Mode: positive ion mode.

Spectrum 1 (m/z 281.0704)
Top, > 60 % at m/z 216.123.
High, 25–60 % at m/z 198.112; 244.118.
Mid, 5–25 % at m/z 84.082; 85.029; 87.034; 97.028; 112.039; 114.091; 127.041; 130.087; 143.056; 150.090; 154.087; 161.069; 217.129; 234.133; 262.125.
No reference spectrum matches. No confident formula. By mass alone: 154.087 C8H12NO2+, 85.029 C4H5O2+, 84.082 C5H10N+. Observed at 0.3 min.

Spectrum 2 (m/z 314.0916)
Top, > 60 % at m/z 136.062 [C5H6N5+ protonated adenine].
Mid, 5–25 % at m/z 97.029 [C5H5O2+]; 137.064; 164.057 [C6H6N5O+].
Low, ≤ 5 % at m/z 178.072.
[M+H]+ of C11H15N5O4S, probably 5'-Deoxy-5'-(methylsulfinyl)adenosine, C[S+]([O-])CC1OC(n2cnc3c(N)ncnc32)C(O)C1O. Likely class: 5'-deoxyribonucleosides. Confidence 0.71. Observed at 0.3 min.
Candidates for C11H15N5O4S [M+H]+, with the chance of each: 0.71 5'-Deoxy-5'-(methylsulfinyl)adenosine, C[S+]([O-])CC1OC(n2cnc3c(N)ncnc32)C(O)C1O; 0.29 something else

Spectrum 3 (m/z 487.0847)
Top, > 60 % at m/z 335.036 [C13H12NaO9+].
High, 25–60 % at m/z 487.084 [C21H20NaO12+ (precursor)].
Mid, 5–25 % at m/z 139.040; 317.027 [C13H10NaO8+]; 336.042.
Low, ≤ 5 % at m/z 273.038; 318.030; 337.042.
Ion formula probably C21H20NaO12+. Confidence 0.83. Observed at 0.6 min.

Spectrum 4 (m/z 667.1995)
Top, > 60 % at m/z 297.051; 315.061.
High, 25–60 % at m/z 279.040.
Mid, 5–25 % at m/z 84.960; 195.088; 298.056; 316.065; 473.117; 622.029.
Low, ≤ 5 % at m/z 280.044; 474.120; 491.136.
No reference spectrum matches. Candidate ion formulas, none certain: C29H35N2O16+ (score 0.22, explains 84%). Observed at 2.2 min.

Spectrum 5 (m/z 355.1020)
Top, > 60 % at m/z 163.039 [C9H7O3+].
Mid, 5–25 % at m/z 135.045 [C8H7O2+]; 145.030; 164.044; 193.052.
Tentatively Chlorogenic Acid, O=C(C=Cc1ccc(O)c(O)c1)OC1CC(O)(C(=O)O)CC(O)C1O (C16H18O9, [M+H]+). Likely class: Cinnamic acids and derivatives. Confidence 0.58. Observed at 2.3 min.
Candidates for C16H18O9 [M+H]+, with the chance of each: 0.58 Chlorogenic Acid, O=C(C=Cc1ccc(O)c(O)c1)OC1CC(O)(C(=O)O)CC(O)C1O; 0.04 Cryptochlorogenic acid, O=C(C=Cc1ccc(O)c(O)c1)OC1C(O)CC(O)(C(=O)O)CC1O; 0.38 something else

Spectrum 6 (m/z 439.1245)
Top, > 60 % at m/z 123.043 [C7H7O2+]; 139.040.
High, 25–60 % at m/z 179.033 [C9H7O4+]; 221.044 [C11H9O5+].
Mid, 5–25 % at m/z 137.059; 147.043; 153.019 [C7H5O4+]; 163.040 [C9H7O3+]; 165.016; 165.055 [C9H9O3+]; 165.092 [C10H13O2+]; 185.039; 203.036; 204.076; 233.042; 291.085; 317.063; 421.115 [C20H21O10+ (H2O lost)].
C20H23O11+; most likely C20H22O11 as [M+H]+. No structure assigned. Likely class: Flavonoids. Confidence 0.94. Observed at 3.0 min.
Candidates for C20H22O11 [M+H]+, with the chance of each: 0.11 Oc1ccc(C2Oc3cc(OC4OC(O)C(O)C(O)C4O)cc(O)c3CC2O)cc1O (in silico); 0.06 Loquatoside, Oc1cc(O)c2c(c1)OC(c1ccc(O)c(O)c1)C(OC1OCC(O)C(O)C1O)C2O; 0.83 something else

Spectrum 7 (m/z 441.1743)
Top, > 60 % at m/z 441.175 [C19H30NaO10+ (precursor)].
Mid, 5–25 % at m/z 139.040 [C7H7O3+].
Low, ≤ 5 % at m/z 113.022 [C3H6NaO3+]; 123.045 [C7H7O2+]; 147.046; 151.039 [C8H7O3+]; 165.019 [C8H5O4+]; 179.034 [C9H7O4+]; 185.045 [C8H9O5+]; 201.035; 204.072; 205.084 [C10H14NaO3+]; 221.047; 233.042 [C10H10NaO5+]; 243.086 [C11H15O6+]; 259.079 [C9H16NaO7+]; 279.126; 317.064.
Tentatively COc1cc(CCCO)ccc1OC(CO)COC1OC(CO)C(O)C(O)C1O or a related isomer (C19H30O10, [M+Na]+). Confidence 0.51. Observed at 3.0 min.
Candidates for C19H30O10 [M+Na]+, with the chance of each: 0.11 COc1cc(CCCO)ccc1OC(CO)COC1OC(CO)C(O)C(O)C1O; 0.89 something else

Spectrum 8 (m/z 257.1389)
Top, > 60 % at m/z 137.060 [C8H9O2+].
High, 25–60 % at m/z 133.064 [C9H9O+].
Mid, 5–25 % at m/z 103.056; 105.071 [C8H9+]; 138.061; 165.092 [C10H13O2+ (C3H8O3 lost)].
Low, ≤ 5 % at m/z 131.050 [C9H7O+].
Tentatively 2-[4-(3-Hydroxypropyl)-2-methoxyphenoxy]-1,3-propanediol, COc1cc(CCCO)ccc1OC(CO)CO (C13H20O5, [M+H]+). Likely class: Phenol ethers. Confidence 0.63. Observed at 3.0 min.
Candidates for C13H20O5 [M+H]+, with the chance of each: 0.63 2-[4-(3-Hydroxypropyl)-2-methoxyphenoxy]-1,3-propanediol, COc1cc(CCCO)ccc1OC(CO)CO; 0.37 something else

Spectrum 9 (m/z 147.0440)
Top, > 60 % at m/z 91.055 [C7H7+ (C2O2 lost)].
High, 25–60 % at m/z 119.049 [C8H7O+ (CO lost)].
Mid, 5–25 % at m/z 65.040; 75.022; 118.041; 147.042.
Low, ≤ 5 % at m/z 80.992; 92.060; 121.041; 129.046.
Ion formula probably C9H7O2+. This spectrum alone may not be enough to confirm it. Confidence 0.84. Observed at 3.1 min.

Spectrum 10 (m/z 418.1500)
Top, > 60 % at m/z 177.055 [C10H9O3+]; 205.049 [C11H9O4+]; 250.107 [C13H16NO4+].
High, 25–60 % at m/z 85.029 [C4H5O2+]; 115.038 [C5H7O3+]; 127.039 [C6H7O3+]; 139.039 [C7H7O3+]; 145.051.
Mid, 5–25 % at m/z 97.029 [C5H5O2+]; 133.051; 163.038; 163.061 [C6H11O5+]; 178.058; 206.053; 251.115 [C13H17NO4+•]; 262.108 [C14H16NO4+]; 327.085 [C18H15O6+ (C3H9NO2 lost)]; 400.144.
Tentatively CCN1C(=O)CCC1c1c(O)cc(O)c2c1OC(c1cc(O)c(O)c(O)c1)C(O)C2 (C21H23NO8, [M+H]+). Likely class: Flavonoids. Confidence 0.51. Observed at 3.5 min.
Candidates for C21H23NO8 [M+H]+, with the chance of each: 0.51 CCN1C(=O)CCC1c1c(O)cc(O)c2c1OC(c1cc(O)c(O)c(O)c1)C(O)C2; 0.49 something else

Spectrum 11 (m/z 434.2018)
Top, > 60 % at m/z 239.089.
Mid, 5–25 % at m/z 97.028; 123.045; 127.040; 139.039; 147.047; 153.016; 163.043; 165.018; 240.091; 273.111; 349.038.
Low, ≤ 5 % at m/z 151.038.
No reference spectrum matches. No confident formula. By mass alone: 139.039 C7H7O3+, 127.040 C6H7O3+, 123.045 C7H7O2+, 97.028 C5H5O2+. Observed at 3.5 min.

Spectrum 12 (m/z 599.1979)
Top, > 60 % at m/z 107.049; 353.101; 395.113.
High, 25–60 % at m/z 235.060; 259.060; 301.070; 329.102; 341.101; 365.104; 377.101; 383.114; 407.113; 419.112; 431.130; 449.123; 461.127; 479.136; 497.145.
[M+H]+ of C27H34O15, probably Phloretin + C-Hex, C-Hex, O=C(CCc1ccc(O)cc1)c1c(O)c(C2OC(CO)C(O)C(O)C2O)c(O)c(C2OC(CO)C(O)C(O)C2O)c1O. Observed at 3.8 min.

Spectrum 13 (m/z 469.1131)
Top, > 60 % at m/z 139.039 [C7H7O3+].
Mid, 5–25 % at m/z 140.044; 153.129; 154.132; 163.039 [C9H7O3+]; 185.042; 289.072 [C15H13O6+]; 309.038.
Low, ≤ 5 % at m/z 123.045; 135.117; 136.120; 139.009; 147.043; 151.043; 165.053; 167.036; 304.054; 308.030.
Tentatively Epigallocatechin 3-O-caffeate, O=C(C=Cc1ccc(O)c(O)c1)OC1Cc2c(O)cc(O)cc2OC1c1cc(O)c(O)c(O)c1 (C24H20O10, [M+H]+). Confidence 0.51. Observed at 3.9 min.
Candidates for C24H20O10 [M+H]+, with the chance of each: 0.51 Epigallocatechin 3-O-caffeate, O=C(C=Cc1ccc(O)c(O)c1)OC1Cc2c(O)cc(O)cc2OC1c1cc(O)c(O)c(O)c1; 0.49 something else

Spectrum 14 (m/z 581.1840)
Top, > 60 % at m/z 273.075.
High, 25–60 % at m/z 153.019; 313.072.
Mid, 5–25 % at m/z 85.029; 123.044; 149.061; 184.075; 195.030; 205.056; 209.081; 274.079; 283.059; 337.069; 379.085; 397.092; 415.102; 433.117; 579.225.
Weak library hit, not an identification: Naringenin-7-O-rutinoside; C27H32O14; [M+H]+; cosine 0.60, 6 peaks. No confident formula. Observed at 4.0 min.

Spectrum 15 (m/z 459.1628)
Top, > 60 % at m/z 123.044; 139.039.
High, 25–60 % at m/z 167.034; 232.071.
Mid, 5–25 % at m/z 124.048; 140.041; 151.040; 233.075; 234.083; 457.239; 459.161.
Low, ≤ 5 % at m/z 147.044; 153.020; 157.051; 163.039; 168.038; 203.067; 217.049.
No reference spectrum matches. No confident formula. By mass alone: 123.044 C7H7O2+. Observed at 4.1 min.

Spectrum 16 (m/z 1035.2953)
Top, > 60 % at m/z 147.044 [C9H7O2+]; 287.055 [C15H11O6+]; 309.097 [C15H17O7+].
Mid, 5–25 % at m/z 127.039 [C6H7O3+]; 145.049 [C6H9O4+]; 148.047; 165.056 [C9H9O3+]; 279.086 [C14H15O6+]; 288.059; 291.087 [C15H15O6+]; 310.101; 441.140 [C20H25O11+].
Low, ≤ 5 % at m/z 85.029; 129.054 [C6H9O3+]; 133.050 [C5H9O4+]; 163.060 [C6H11O5+]; 292.090; 455.157.
Tentatively CC1OC(OCC2OC(Oc3c(-c4ccc(O)cc4)oc4cc(O)cc(O)c4c3=O)C(OC(=O)C=Cc3ccc(O)cc3)C(OC3OCC(O)C(O)C3O)C2O)C(O)C(OC2OC(CO)C(O)C(O)C2O)C1O or a related isomer (C47H54O26, [M+H]+). Likely class: Flavonoids. Confidence 0.53. Observed at 4.5 min.
Candidates for C47H54O26 [M+H]+, with the chance of each: 0.40 CC1OC(OCC2OC(Oc3c(-c4ccc(O)cc4)oc4cc(O)cc(O)c4c3=O)C(OC(=O)C=Cc3ccc(O)cc3)C(OC3OCC(O)C(O)C3O)C2O)C(O)C(OC2OC(CO)C(O)C(O)C2O)C1O; 0.04 CC1OC(OCC2OC(Oc3c(-c4ccc(O)cc4)oc4cc(O)cc(O)c4c3=O)C(OC(=O)C=Cc3ccc(O)cc3)C(OC3OC(CO)C(O)C(O)C3O)C2O)C(O)C(OC2OCC(O)C(O)C2O)C1O (in silico); 0.56 something else

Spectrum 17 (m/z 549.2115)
Top, > 60 % at m/z 153.055 [C8H9O3+]; 339.121.
High, 25–60 % at m/z 151.076 [C9H11O2+]; 167.070 [C9H11O3+]; 307.098 [C19H15O4+]; 340.128.
Mid, 5–25 % at m/z 119.050 [C8H7O+]; 137.059 [C8H9O2+]; 149.060 [C9H9O2+]; 174.070; 177.054 [C10H9O3+]; 181.086 [C10H13O3+]; 209.080; 216.079 [C13H12O3+•]; 251.105; 279.101 [C18H15O3+]; 308.102; 309.113 [C19H17O4+].
Ion formula probably C31H33O9+. Confidence 0.74. Observed at 4.6 min.

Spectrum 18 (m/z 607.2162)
Top, > 60 % at m/z 147.043 [C9H7O2+]; 412.148; 607.215 [C31H36NaO11+ (precursor)].
High, 25–60 % at m/z 359.148; 410.134 [C21H23NaO7+•]; 413.157 [C21H26NaO7+].
Mid, 5–25 % at m/z 139.039 [C7H7O3+]; 153.057; 167.071 [C9H11O3+]; 189.051; 273.074 [C13H14NaO5+]; 303.051 [C15H11O7+]; 307.261; 327.121 [C17H20NaO5+]; 360.150; 394.139; 397.130 [C22H21O7+]; 411.140 [C21H24NaO7+].
Ion formula probably C31H36NaO11+. Confidence 0.56. Observed at 4.6 min.
Candidates for C31H36O11 [M+Na]+, with the chance of each: 0.05 COc1cc(C(O)C(OC)Oc2c(OC)cc(C3OCC4C(c5ccc(O)c(OC)c5)OCC34)cc2OC)ccc1O; 0.05 Hedyotol C, COc1cc(C(O)C(CO)Oc2c(OC)cc(C3OCC4C(c5ccc(O)c(OC)c5)OCC34)cc2OC)ccc1O; 0.04 Ficusesquilignan A, COc1cc(C(O)C(CO)Oc2ccc(C3OCC4C(c5cc(OC)c(O)c(OC)c5)OCC34)cc2OC)ccc1O; 0.03 COc1cc(C2OCC3C(c4cc(OC)c(OC(CO)C(O)c5cccc(O)c5OC)c(OC)c4)OCC23)ccc1O; 0.83 something else

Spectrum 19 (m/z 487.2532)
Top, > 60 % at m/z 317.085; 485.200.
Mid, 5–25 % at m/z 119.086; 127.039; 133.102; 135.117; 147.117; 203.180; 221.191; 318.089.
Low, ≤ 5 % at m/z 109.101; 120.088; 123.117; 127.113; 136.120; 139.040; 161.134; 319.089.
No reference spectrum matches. No confident formula. By mass alone: 147.117 C11H15+, 135.117 C10H15+, 133.102 C10H13+, 127.039 C6H7O3+, 119.086 C9H11+. Observed at 4.6 min.

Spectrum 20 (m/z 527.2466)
Top, > 60 % at m/z 527.248 [C24H40NaO11+ (precursor)].
High, 25–60 % at m/z 483.256 [C23H40NaO9+ (CO2 lost)]; 509.235 [C24H38NaO10+ (H2O lost)].
Mid, 5–25 % at m/z 139.040 [C7H7O3+]; 151.040 [C8H7O3+]; 153.018 [C7H5O4+]; 163.075 [C10H11O2+]; 279.193 [C15H28NaO3+]; 289.063; 423.239 [C23H35O7+]; 441.251 [C23H37O8+ (CH3NaO3 lost)]; 442.250; 465.247 [C23H38NaO8+ (CH2O3 lost)]; 466.252; 484.260; 510.238.
Low, ≤ 5 % at m/z 205.088; 525.312.
C24H40NaO11+; most likely C24H40O11 as [M+Na]+. No structure assigned. Confidence 0.79. Observed at 4.6 min.

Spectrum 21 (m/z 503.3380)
Top, > 60 % at m/z 233.154 [C15H21O2+].
High, 25–60 % at m/z 175.149 [C13H19+].
Mid, 5–25 % at m/z 137.096 [C9H13O+]; 173.132 [C13H17+]; 177.163 [C13H21+]; 187.148 [C14H19+]; 205.160; 215.145; 234.158; 421.311 [C29H41O2+ (CH6O4 lost)]; 439.321 [C29H43O3+ (CH2O2 + H2O lost)]; 449.304 [C30H41O3+ (3 H2O lost)]; 467.317 [C30H43O4+ (2 H2O lost)]; 468.321; 485.325 [C30H45O5+ (H2O lost)].
Low, ≤ 5 % at m/z 97.065 [C6H9O+]; 147.119; 440.324.
C30H47O6+; most likely C30H46O6 as [M+H]+. No structure assigned. Confidence 0.83. Observed at 6.0 min.

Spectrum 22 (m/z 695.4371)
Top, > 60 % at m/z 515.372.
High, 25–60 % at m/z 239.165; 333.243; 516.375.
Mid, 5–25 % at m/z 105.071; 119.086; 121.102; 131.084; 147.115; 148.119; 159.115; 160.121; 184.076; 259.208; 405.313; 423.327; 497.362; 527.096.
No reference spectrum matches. No confident formula. Losses from the precursor: C6H12O6 to 515.372. By mass alone: 121.102 C9H13+, 119.086 C9H11+. Observed at 6.8 min.

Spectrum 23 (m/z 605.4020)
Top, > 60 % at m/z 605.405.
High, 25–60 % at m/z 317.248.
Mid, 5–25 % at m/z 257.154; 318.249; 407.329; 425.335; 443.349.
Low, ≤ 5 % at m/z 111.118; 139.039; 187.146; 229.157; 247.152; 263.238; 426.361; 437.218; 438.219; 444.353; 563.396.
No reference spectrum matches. No confident formula. Losses from the precursor: C6H10O5 to 443.349. By mass alone: 139.039 C7H7O3+. Observed at 7.3 min.

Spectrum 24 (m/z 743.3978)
Top, > 60 % at m/z 483.369 [C28H51O6+].
High, 25–60 % at m/z 484.373.
Mid, 5–25 % at m/z 125.096 [C8H13O+]; 171.103; 184.073; 189.113 [C9H17O4+]; 227.129 [C12H19O4+]; 313.273 [C19H37O3+]; 485.376.
Low, ≤ 5 % at m/z 97.102; 109.101; 153.095; 172.102; 239.238 [C16H31O+]; 245.139; 314.276; 483.292.
Tentatively the lipid PI 25:1;O2 (C34H63O15P, [M+H]+). Confidence 0.67. Observed at 7.3 min.

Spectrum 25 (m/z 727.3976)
Top, > 60 % at m/z 227.128 [C12H19O4+]; 245.139 [C12H21O5+]; 313.275 [C19H37O3+].
High, 25–60 % at m/z 171.102 [C9H15O3+]; 483.368.
Mid, 5–25 % at m/z 125.097 [C8H13O+]; 189.113 [C9H17O4+]; 228.131; 239.236 [C16H31O+]; 246.142; 314.277; 453.146; 471.153 [C18H31O12S+]; 484.374; 539.295.
Low, ≤ 5 % at m/z 184.076; 190.115; 540.293.
Tentatively the lipid SQDG 25:1;O2 (C34H62O14S, [M+H]+). Confidence 0.53. Observed at 7.5 min.

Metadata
Source given for the study: food metagenome
Acquired on: maXis
Study design: Untargeted LC-MS/MS foodomics survey of many different foods (plants, meats, fish, teas, nuts) extracted with ethanol. Each sample is a different food item, so the design is a catalogue of food types rather than an intervention.
Food type: Tea_oolong
Material: bao zhong oolong
Setting: food
Method: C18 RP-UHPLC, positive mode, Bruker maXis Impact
Extract: ethanol
Project: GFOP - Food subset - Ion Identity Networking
